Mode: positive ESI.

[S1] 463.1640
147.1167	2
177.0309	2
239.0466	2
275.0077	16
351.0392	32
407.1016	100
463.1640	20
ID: Precursor loses C4H8 to 407.1016. Candidate ion formulas, none certain: C20H33O8P2+, score 0.17. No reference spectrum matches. Observed at 263 s.

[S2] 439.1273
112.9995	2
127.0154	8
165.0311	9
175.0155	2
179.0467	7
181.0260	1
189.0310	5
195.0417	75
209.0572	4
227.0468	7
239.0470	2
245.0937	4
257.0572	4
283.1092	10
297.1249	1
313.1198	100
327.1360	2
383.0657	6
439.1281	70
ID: Candidate ion formulas, none certain: C17H29O9P2+, score 0.55; C22H25NaO6P+, score 0.29. If right, neutral C17H28O9P2, [M+H]+. Assuming C17H29O9P2+: fragments: 383.0657 C13H21O9P2+, 313.1198 C15H22O5P+, 283.1092 C14H20O4P+, 245.0937 C11H18O4P+, 227.0468 C10H12O4P+, 209.0572 C7H14O5P+, 195.0417 C6H12O5P+, 189.0310 C7H10O4P+, 179.0467 C6H12O4P+, 165.0311 C5H10O4P+, 127.0154 C2H8O4P+. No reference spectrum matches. Observed at 266 s.

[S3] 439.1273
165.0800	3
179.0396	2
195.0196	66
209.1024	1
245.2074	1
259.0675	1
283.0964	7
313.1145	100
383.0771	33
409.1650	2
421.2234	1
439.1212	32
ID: Candidate ion formulas, none certain: C18H23N4O7S+, score 0.63. If right, neutral C18H22N4O7S, [M+H]+. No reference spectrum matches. Observed at 267 s.

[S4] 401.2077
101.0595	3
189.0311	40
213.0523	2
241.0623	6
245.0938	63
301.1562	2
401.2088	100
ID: Candidate ion formulas, none certain: C20H34O6P+, score 0.60; C25H30NaO3+, score 0.10. Assuming C20H34O6P+: fragments: 245.0938 C11H18O4P+, 241.0623 C11H14O4P+, 189.0311 C7H10O4P+, 101.0595 C5H9O2+. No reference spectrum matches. Observed at 269 s.

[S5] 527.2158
101.0594	5	C5H9O2+
127.0154	62	C2H8O4P+
179.0467	10	C6H12O4P+
189.0310	21	C7H10O4P+
197.0574	18	C6H14O5P+
227.0679	100	C7H16O6P+
241.0624	25	C11H14O4P+
245.0937	52	C11H18O4P+
297.1248	1
301.1561	3
313.1568	1
315.1349	1
345.1452	2
401.2086	88	C20H34O6P+ (loss of C2H7O4P)
527.2176	3	precursor
ID: Ion C22H41O10P2+, likely [M+H]+ of C22H40O10P2; structure open. Observed at 271 s.
Chance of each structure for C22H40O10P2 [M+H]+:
  COP(=O)(OC)OCC(CO)(CO)COP(=O)(OC)Oc1ccc(C(C)(C)C)cc1C(C)(C)C (in silico) 14%
  other 86%

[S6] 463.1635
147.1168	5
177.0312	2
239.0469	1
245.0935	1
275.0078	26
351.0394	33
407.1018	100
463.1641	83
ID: Precursor loses C4H8 to 407.1018. Candidate ion formulas, none certain: C20H33O8P2+, score 0.46; C25H29NaO5P+, score 0.09. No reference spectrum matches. Observed at 272 s.

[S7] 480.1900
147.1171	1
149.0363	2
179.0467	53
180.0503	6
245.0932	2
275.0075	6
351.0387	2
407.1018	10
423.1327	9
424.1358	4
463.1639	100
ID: Precursor loses NH3 to 463.1639. Candidate ion formulas, none certain: C20H36NO8P2+, score 0.43. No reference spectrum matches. Observed at 274 s.

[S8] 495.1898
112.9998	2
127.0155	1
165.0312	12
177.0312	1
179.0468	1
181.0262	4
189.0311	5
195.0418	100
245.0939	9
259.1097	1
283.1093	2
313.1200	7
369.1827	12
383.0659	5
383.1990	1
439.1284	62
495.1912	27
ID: Precursor loses C4H8 to 439.1284. Candidate ion formulas, none certain: C21H37O9P2+, score 0.88. If right, neutral C21H36O9P2, [M+H]+. Assuming C21H37O9P2+: main product ions: 439.1284 C17H29O9P2+, 383.0659 C13H21O9P2+, 369.1827 C19H30O5P+, 313.1200 C15H22O5P+, 245.0939 C11H18O4P+, 195.0418 C6H12O5P+, 189.0311 C7H10O4P+, 165.0312 C5H10O4P+. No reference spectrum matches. Observed at 279 s.

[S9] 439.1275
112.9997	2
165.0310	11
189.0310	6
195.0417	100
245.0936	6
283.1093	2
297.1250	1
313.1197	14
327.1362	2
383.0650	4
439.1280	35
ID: Candidate ion formulas, none certain: C17H29O9P2+, score 0.40; C22H25NaO6P+, score 0.20. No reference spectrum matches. Observed at 287 s.

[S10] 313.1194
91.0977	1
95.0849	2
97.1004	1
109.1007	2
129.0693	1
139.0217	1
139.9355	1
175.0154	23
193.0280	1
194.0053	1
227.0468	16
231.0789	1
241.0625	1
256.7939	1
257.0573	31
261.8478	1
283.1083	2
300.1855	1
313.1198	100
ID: Precursor loses C4H8 to 257.0573. Candidate ion formulas, none certain: C15H22O5P+, score 0.58; C20H18NaO2+, score 0.13. If right, neutral C15H21O5P, [M+H]+. Assuming C15H22O5P+: assigned ions: 283.1083 C14H20O4P+, 257.0573 C11H14O5P+, 227.0468 C10H12O4P+, 175.0154 C6H8O4P+, 109.1007 C8H13+, 95.0849 C7H11+. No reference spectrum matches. Observed at 296 s.

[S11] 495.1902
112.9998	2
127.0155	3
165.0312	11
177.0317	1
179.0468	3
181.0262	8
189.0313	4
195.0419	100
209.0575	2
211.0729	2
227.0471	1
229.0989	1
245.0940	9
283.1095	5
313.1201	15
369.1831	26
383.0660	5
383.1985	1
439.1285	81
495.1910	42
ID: Precursor loses C4H8 to 439.1285. Candidate ion formulas, none certain: C21H37O9P2+, score 0.63. If right, neutral C21H36O9P2, [M+H]+. Assuming C21H37O9P2+: main product ions: 439.1285 C17H29O9P2+, 383.0660 C13H21O9P2+, 369.1831 C19H30O5P+, 313.1201 C15H22O5P+, 283.1095 C14H20O4P+, 245.0940 C11H18O4P+, 195.0419 C6H12O5P+, 189.0313 C7H10O4P+, 181.0262 C5H10O5P+, 165.0312 C5H10O4P+. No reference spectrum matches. Observed at 299 s.

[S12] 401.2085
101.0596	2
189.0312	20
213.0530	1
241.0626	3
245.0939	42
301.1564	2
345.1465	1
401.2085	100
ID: Small ions: 101.0596 C5H9O2+. Candidate ion formulas, none certain: C20H34O6P+, score 0.19. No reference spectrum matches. Observed at 305 s.

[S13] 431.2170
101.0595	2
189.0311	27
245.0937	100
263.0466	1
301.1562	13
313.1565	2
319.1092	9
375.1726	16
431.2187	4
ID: Candidate ion formulas, none certain: C21H36O7P+, score 0.14. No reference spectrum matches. Observed at 321 s.

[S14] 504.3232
217.0993	2
319.1085	5	C17H20O4P+ (loss of C12H27N)
375.1718	100	C21H28O4P+ (loss of C8H19N)
431.2342	71	C25H36O4P+ (loss of C4H11N)
447.1692	1
448.1708	2
487.2968	20	C29H44O4P+ (loss of NH3)
ID: Ion formula probably C29H47NO4P+. Observed at 323 s.
Chance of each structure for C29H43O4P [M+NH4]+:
  CC(C)(C)c1cc2c(c(C(C)(C)C)c1)OP(=O)(O)Oc1c(cc(C(C)(C)C)cc1C(C)(C)C)C2 47%
  other 53%

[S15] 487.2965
263.0464	1
319.1091	18	C17H20O4P+ (loss of C12H24)
375.1718	100	C21H28O4P+ (loss of C8H16)
431.2344	15	C25H36O4P+ (loss of C4H8)
ID: [M+H]+ of C29H43O4P; best candidate, uncertain: CC(C)(C)c1cc2c(c(C(C)(C)C)c1)OP(=O)(O)Oc1c(cc(C(C)(C)C)cc1C(C)(C)C)C2. Class: Organic phosphoric acids and derivatives. Observed at 324 s.
Chance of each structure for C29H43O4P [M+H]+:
  CC(C)(C)c1cc2c(c(C(C)(C)C)c1)OP(=O)(O)Oc1c(cc(C(C)(C)C)cc1C(C)(C)C)C2 54%
  CC(C)(C)c1ccc2c(C(C)(C)C)c1Cc1c(C(C)(C)C)ccc(c1C(C)(C)C)OP(=O)(O)O2 4%
  COP1(=O)Oc2c(cc(C(C)(C)C)cc2C(C)(C)C)-c2cc(C(C)(C)C)cc(C(C)(C)C)c2O1 4%
  CC(C)(C)c1cc2c(c(C(C)(C)C)c1)Cc1c(cc(C(C)(C)C)cc1C(C)(C)C)OP(=O)(O)O2 4%
  other 34%

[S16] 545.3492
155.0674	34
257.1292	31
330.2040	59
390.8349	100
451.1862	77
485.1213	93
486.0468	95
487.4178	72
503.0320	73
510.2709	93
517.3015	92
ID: Ion formula probably C31H50N2O4P+. This ion alone may not settle the call. Some main peaks are unassigned, so the spectrum may be mixed. Observed at 331 s.

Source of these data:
Instrument: LTQ Velos ETD
Preparation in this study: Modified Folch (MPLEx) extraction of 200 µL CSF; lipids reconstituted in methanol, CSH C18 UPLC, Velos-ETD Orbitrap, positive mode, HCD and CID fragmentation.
Run type: pooled QC
Method: lipidomics LC-MS/MS positive mode
Dataset: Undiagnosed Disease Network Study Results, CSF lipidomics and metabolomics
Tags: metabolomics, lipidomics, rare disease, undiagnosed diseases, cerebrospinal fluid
